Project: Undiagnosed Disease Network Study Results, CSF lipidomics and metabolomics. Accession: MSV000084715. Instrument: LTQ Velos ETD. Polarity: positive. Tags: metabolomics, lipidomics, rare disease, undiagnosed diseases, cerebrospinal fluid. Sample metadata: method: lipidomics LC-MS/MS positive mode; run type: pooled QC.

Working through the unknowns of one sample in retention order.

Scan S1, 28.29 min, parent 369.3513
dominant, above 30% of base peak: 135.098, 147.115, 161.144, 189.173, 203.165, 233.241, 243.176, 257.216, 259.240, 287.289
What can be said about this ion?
Ion formula probably C27H45+. A better scan would help confirm this. Some main peaks are unassigned, so the spectrum may be mixed.

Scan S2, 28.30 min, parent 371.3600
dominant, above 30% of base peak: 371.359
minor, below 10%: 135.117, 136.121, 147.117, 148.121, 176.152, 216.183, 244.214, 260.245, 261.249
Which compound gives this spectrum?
Fragments with one fitting formula: 147.117 C11H15+, 135.117 C10H15+.

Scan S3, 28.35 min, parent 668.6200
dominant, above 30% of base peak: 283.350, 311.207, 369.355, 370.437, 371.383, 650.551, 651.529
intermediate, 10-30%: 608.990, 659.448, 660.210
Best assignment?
Ion formula probably C41H82NO5+. A better scan would help confirm this.

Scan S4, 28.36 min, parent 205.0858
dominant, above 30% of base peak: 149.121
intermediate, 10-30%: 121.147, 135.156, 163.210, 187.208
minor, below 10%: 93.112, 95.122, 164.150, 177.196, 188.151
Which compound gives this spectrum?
The ion is C12H13O3+. A better scan would help confirm this. Some main peaks are unassigned, so the spectrum may be mixed.

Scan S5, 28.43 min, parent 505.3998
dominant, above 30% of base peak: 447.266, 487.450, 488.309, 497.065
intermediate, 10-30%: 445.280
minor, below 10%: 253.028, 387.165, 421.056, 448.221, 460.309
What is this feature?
Ion formula probably C30H53N2O4+. A better scan would help confirm this. Some main peaks are unassigned, so the spectrum may be mixed.

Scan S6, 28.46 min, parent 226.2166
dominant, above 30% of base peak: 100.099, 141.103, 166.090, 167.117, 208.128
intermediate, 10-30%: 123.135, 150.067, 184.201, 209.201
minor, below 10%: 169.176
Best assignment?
Ion formula probably C14H28NO+. A better scan would help confirm this. Some main peaks are unassigned, so the spectrum may be mixed.

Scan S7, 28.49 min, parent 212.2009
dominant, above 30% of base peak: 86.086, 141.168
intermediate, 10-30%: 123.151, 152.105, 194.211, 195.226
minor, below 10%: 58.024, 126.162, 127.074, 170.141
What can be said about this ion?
Ion formula probably C13H26NO+. Some main peaks are unassigned, so the spectrum may be mixed.

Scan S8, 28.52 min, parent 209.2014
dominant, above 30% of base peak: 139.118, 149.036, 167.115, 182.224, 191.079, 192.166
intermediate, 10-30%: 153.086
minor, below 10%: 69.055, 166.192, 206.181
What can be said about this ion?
The ion is C13H25N2+. A better scan would help confirm this.

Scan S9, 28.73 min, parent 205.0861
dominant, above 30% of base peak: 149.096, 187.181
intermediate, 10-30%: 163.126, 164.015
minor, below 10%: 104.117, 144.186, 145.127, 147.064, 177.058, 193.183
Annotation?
Ion C12H13O3+, likely [M+H]+ of C12H12O3; structure open. A better scan would help confirm this.
Peak assignments: m/z 149.096 C10H13O+ (loss of C2O2)

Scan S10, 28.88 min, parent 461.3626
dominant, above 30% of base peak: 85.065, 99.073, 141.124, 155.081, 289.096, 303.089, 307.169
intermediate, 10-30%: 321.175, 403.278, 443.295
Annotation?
Ion formula probably C29H49O4+. Another ion of the same compound would help confirm this. Some main peaks are unassigned, so the spectrum may be mixed.

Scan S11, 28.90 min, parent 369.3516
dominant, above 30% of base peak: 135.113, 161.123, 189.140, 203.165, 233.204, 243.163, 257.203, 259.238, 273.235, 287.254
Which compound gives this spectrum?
Ion formula probably C27H45+. A better scan would help confirm this. Some main peaks are unassigned, so the spectrum may be mixed.

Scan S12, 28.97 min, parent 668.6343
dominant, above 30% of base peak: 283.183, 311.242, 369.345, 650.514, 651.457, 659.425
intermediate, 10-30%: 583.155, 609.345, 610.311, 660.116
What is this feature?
Ion formula probably C45H82NO2+.

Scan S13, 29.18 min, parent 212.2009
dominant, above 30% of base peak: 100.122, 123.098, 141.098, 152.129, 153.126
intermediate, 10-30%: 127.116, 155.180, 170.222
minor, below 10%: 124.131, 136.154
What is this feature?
Ion formula probably C13H26NO+.

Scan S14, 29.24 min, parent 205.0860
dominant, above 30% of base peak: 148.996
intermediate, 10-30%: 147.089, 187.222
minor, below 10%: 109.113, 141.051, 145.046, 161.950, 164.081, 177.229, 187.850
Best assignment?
Ion formula probably C12H13O3+. A better scan would help confirm this. Some main peaks are unassigned, so the spectrum may be mixed.

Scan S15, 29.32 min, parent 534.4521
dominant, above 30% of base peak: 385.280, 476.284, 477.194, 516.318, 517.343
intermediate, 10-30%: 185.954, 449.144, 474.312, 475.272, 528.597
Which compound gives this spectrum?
Ion formula probably C33H60NO4+. A better scan would help confirm this.

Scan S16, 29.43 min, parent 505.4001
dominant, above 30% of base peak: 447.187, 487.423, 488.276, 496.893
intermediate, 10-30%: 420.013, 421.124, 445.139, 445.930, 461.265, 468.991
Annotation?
Ion formula probably C30H53N2O4+. A better scan would help confirm this.

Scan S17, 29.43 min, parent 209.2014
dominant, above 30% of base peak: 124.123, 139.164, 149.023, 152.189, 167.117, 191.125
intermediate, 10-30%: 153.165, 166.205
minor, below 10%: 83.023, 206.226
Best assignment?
The ion is C13H25N2+. A better scan would help confirm this.

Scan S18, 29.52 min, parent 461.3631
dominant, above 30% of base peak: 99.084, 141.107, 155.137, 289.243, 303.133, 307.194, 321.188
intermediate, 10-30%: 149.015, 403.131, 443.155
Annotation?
Ion formula probably C29H49O4+. A better scan would help confirm this. Some main peaks are unassigned, so the spectrum may be mixed.

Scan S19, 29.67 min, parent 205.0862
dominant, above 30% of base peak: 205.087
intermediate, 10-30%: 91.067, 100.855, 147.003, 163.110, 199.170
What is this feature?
Ion formula probably C12H13O3+. A better scan would help confirm this.

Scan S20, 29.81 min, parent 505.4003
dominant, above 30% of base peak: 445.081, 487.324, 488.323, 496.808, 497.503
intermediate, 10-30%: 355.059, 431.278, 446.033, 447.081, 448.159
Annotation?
Ion formula probably C30H53N2O4+. A better scan would help confirm this.

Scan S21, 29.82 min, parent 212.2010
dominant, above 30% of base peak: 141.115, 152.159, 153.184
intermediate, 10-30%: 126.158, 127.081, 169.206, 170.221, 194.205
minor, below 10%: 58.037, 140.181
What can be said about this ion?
Ion formula probably C13H26NO+.

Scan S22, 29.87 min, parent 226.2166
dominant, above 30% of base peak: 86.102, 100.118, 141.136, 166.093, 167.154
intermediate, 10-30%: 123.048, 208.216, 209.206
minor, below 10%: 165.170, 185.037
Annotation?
Ion formula probably C14H28NO+. A better scan would help confirm this. Some main peaks are unassigned, so the spectrum may be mixed.

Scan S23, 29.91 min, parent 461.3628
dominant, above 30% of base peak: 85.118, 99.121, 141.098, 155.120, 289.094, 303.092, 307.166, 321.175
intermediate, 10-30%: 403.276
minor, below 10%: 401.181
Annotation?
Ion formula probably C29H49O4+. Another ion of the same compound would help confirm this. Some main peaks are unassigned, so the spectrum may be mixed.

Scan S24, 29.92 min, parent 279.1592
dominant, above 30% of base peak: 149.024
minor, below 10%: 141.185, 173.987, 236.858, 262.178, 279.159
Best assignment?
Ion C16H23O4+, likely [M+H]+ of C16H22O4; structure open. Likely class: Benzene and substituted derivatives.
Peak assignments: m/z 279.159 C16H23O4+ precursor | m/z 149.024 C8H5O3+
Possible structures for C16H22O4 [M+H]+ (probability): Dibutyl phthalate, CCCCOC(=O)c1ccccc1C(=O)OCCCC, p=30% | Diisobutyl phthalate, CC(C)COC(=O)c1ccccc1C(=O)OCC(C)C, p=7% | Octyl hydrogen phthalate, CCCCCCCCOC(=O)c1ccccc1C(=O)O, p=7% | something else, p=56%

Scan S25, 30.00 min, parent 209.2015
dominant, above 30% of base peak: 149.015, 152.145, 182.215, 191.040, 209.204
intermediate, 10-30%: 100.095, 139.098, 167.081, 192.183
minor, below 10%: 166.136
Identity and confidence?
Reads as siloxane background ion. A better scan would help confirm this.

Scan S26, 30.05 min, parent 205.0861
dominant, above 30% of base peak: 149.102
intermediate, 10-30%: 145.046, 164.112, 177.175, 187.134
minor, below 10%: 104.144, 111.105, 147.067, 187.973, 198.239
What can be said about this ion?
Ion formula probably C12H13O3+. A better scan would help confirm this. Some main peaks are unassigned, so the spectrum may be mixed.

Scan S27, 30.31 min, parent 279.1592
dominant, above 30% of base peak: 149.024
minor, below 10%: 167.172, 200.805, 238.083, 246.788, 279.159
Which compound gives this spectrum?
Ion C16H23O4+, likely [M+H]+ of C16H22O4; structure open. Likely class: Benzene and substituted derivatives.
Peak assignments: m/z 279.159 C16H23O4+ precursor | m/z 149.024 C8H5O3+
Possible structures for C16H22O4 [M+H]+ (probability): Dibutyl phthalate, CCCCOC(=O)c1ccccc1C(=O)OCCCC, p=30% | Diisobutyl phthalate, CC(C)COC(=O)c1ccccc1C(=O)OCC(C)C, p=8% | Octyl hydrogen phthalate, CCCCCCCCOC(=O)c1ccccc1C(=O)O, p=7% | something else, p=55%

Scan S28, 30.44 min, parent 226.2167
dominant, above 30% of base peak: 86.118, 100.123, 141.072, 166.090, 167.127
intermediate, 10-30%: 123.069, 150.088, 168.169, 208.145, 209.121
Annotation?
Ion formula probably C14H28NO+. A better scan would help confirm this. Some main peaks are unassigned, so the spectrum may be mixed.

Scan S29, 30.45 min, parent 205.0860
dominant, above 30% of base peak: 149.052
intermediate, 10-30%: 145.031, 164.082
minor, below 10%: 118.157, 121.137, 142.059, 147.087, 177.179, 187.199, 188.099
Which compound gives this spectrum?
The ion is C12H13O3+. A better scan would help confirm this. Some main peaks are unassigned, so the spectrum may be mixed.

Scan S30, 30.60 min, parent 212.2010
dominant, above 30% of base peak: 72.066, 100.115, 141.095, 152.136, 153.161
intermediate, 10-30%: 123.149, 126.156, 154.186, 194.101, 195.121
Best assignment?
Ion formula probably C13H26NO+. Some main peaks are unassigned, so the spectrum may be mixed.

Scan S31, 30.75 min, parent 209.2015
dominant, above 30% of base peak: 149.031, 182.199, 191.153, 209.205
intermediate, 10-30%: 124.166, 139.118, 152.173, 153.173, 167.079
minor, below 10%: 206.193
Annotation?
The ion is C13H25N2+. A better scan would help confirm this.

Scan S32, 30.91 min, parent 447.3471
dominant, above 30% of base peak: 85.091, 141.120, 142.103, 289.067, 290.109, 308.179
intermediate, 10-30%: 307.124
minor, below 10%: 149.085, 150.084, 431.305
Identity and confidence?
Ion formula probably C28H47O4+. A better scan would help confirm this. Some main peaks are unassigned, so the spectrum may be mixed.

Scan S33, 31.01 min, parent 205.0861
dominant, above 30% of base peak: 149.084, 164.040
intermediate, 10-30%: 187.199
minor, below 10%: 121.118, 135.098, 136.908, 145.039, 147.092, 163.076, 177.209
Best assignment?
Ion formula probably C12H13O3+. A better scan would help confirm this. Some main peaks are unassigned, so the spectrum may be mixed.

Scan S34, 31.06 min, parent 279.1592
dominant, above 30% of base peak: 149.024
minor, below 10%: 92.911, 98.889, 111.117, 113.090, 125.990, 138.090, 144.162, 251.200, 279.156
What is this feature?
Ion C16H23O4+, likely [M+H]+ of C16H22O4; structure open. Likely class: Benzene and substituted derivatives.
Peak assignments: m/z 149.024 C8H5O3+
Possible structures for C16H22O4 [M+H]+ (probability): Diisobutyl phthalate, CC(C)COC(=O)c1ccccc1C(=O)OCC(C)C, p=30% | Dibutyl phthalate, CCCCOC(=O)c1ccccc1C(=O)OCCCC, p=8% | Octyl hydrogen phthalate, CCCCCCCCOC(=O)c1ccccc1C(=O)O, p=7% | something else, p=55%
